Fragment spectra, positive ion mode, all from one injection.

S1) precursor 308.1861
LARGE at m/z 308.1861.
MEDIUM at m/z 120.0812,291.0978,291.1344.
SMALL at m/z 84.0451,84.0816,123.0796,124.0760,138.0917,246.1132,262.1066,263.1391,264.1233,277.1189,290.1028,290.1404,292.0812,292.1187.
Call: Ion formula probably C17H26NO4+. This scan alone may not settle the call. Retention 3.7 min.

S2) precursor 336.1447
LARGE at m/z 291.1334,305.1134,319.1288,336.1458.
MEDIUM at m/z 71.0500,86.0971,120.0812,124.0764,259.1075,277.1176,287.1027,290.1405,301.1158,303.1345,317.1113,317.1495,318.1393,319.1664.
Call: Likely metal adduct ion. Retention 3.7 min.

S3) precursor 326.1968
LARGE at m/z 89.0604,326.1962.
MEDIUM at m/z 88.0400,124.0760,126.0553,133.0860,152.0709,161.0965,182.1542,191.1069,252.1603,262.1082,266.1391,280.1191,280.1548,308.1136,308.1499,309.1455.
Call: Ion formula probably C17H28NO5+. Retention 3.7 min.
Assigned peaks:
- 326.1962 = precursor
- 280.1548 = C15H22NO4+ (C2H6O lost)
- 266.1391 = C14H20NO4+ (C3H8O lost)
- 252.1603 = C14H22NO3+ (C3H6O2 lost)
- 191.1069 = C12H15O2+
- 182.1542 = C11H20NO+
- 161.0965 = C11H13O+
- 152.0709 = C8H10NO2+
- 126.0553 = C6H8NO2+
- 124.0760 = C7H10NO+
- 88.0400 = C3H6NO2+

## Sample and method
Listed for the study as a whole: Synechococcus, environmental samples
Acquired on: Q Exactive
Material: marine DOM
Method: Pos mode, MS2
Dataset: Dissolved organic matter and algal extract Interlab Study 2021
